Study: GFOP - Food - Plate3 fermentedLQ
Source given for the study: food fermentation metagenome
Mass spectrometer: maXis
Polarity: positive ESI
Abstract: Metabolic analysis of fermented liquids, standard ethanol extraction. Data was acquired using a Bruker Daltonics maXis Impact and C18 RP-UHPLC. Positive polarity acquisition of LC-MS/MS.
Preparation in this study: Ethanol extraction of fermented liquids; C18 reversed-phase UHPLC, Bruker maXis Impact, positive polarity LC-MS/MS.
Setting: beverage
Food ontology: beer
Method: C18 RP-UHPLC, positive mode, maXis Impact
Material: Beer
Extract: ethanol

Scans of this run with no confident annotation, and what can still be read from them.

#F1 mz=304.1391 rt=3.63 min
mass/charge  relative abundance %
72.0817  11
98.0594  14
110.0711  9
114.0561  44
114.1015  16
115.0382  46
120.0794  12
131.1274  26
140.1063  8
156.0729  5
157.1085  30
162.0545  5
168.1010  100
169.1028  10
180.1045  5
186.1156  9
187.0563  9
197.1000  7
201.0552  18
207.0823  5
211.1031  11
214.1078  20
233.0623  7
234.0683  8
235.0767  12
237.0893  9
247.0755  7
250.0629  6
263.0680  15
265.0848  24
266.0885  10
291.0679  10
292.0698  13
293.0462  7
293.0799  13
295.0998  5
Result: By mass alone: 115.0382 C5H7O3+, 114.1015 C5H12N3+, 110.0711 C5H8N3+.

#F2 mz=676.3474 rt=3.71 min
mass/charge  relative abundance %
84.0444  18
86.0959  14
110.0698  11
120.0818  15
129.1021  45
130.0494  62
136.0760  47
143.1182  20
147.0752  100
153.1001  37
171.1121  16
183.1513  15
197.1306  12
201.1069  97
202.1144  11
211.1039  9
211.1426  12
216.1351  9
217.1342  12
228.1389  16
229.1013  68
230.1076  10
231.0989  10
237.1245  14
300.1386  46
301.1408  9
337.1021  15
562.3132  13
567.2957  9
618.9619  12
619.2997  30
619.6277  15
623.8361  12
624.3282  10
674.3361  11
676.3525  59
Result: By mass alone: 143.1182 C7H15N2O+, 136.0760 C8H10NO+, 130.0494 C5H8NO3+, 129.1021 C6H13N2O+, 86.0959 C5H12N+, 84.0444 C4H6NO+. Commonly read as 136.0760 (tyrosine immonium), 84.0444 (glutamate or glutamine fragment), though other structures fit.

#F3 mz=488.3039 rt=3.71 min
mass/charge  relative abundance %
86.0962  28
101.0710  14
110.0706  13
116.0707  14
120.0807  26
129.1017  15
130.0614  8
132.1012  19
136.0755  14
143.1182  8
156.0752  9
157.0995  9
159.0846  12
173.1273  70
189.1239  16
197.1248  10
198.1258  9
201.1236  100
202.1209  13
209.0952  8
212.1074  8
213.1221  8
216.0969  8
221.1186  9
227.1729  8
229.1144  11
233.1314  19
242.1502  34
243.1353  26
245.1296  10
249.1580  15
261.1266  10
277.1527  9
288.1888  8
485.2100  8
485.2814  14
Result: By mass alone: 143.1182 C7H15N2O+, 136.0755 C8H10NO+, 129.1017 C6H13N2O+, 120.0807 C8H10N+, 116.0707 C5H10NO2+, 110.0706 C5H8N3+, 101.0710 C4H9N2O+, 86.0962 C5H12N+. Commonly read as 120.0807 (phenylalanine immonium), 86.0962 (leucine or isoleucine immonium), though other structures fit.

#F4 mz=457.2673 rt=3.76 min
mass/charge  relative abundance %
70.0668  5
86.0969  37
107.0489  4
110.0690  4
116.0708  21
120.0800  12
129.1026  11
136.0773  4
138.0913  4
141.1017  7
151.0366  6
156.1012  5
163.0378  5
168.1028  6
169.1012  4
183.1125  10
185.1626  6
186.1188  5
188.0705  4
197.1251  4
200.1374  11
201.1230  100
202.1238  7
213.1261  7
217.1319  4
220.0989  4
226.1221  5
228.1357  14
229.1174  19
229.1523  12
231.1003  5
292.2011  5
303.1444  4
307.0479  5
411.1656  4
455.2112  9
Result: By mass alone: 141.1017 C7H13N2O+, 129.1026 C6H13N2O+, 120.0800 C8H10N+, 116.0708 C5H10NO2+, 86.0969 C5H12N+. Commonly read as 86.0969 (leucine or isoleucine immonium), though other structures fit.

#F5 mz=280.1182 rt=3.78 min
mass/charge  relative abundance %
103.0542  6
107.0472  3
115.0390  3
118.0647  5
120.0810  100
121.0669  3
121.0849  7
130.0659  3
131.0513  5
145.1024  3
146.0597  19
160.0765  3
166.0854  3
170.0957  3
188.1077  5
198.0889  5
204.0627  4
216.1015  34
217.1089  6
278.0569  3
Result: Ranked ion formulas (unconfirmed): C14H18NO5+ (69% of fragment height). Top candidate: [M+H]+ of C14H17NO5. If C14H18NO5+: peaks explained: 216.1015 C13H14NO2+, 146.0597 C9H8NO+, 120.0810 C8H10N+, 118.0647 C8H8N+, 103.0542 C8H7+. Precursor loses CH2O2 + H2O to 216.1015.

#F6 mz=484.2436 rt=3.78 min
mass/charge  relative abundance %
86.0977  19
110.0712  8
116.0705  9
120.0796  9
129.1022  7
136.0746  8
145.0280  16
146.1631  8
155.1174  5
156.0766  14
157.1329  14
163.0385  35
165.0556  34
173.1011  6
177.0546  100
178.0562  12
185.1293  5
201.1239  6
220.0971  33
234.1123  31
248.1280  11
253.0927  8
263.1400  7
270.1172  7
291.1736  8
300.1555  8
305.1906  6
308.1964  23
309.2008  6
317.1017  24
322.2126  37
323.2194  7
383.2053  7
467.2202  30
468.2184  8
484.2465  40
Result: By mass alone: 155.1174 C8H15N2O+, 129.1022 C6H13N2O+, 116.0705 C5H10NO2+, 110.0712 C5H8N3+.

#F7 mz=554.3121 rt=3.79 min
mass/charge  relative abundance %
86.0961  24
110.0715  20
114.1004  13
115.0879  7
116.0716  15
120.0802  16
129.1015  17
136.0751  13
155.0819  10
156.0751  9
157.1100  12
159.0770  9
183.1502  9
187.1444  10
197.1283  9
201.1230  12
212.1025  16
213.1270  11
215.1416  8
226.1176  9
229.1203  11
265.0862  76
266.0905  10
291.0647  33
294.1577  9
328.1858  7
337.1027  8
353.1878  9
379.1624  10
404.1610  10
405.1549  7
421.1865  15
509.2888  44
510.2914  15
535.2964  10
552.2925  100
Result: Precursor loses CH3NO to 509.2888. By mass alone: 120.0802 C8H10N+, 86.0961 C5H12N+. Commonly read as 120.0802 (phenylalanine immonium), 86.0961 (leucine or isoleucine immonium), though other structures fit.

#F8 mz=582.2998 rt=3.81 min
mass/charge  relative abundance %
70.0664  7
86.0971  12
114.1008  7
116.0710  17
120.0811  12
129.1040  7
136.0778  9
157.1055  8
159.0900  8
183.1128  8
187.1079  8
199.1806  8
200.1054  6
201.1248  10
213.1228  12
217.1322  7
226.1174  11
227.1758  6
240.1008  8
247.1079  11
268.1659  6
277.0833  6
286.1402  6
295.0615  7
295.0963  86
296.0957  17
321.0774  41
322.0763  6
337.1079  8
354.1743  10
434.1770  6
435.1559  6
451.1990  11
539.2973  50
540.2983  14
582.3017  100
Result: By mass alone: 120.0811 C8H10N+, 116.0710 C5H10NO2+.
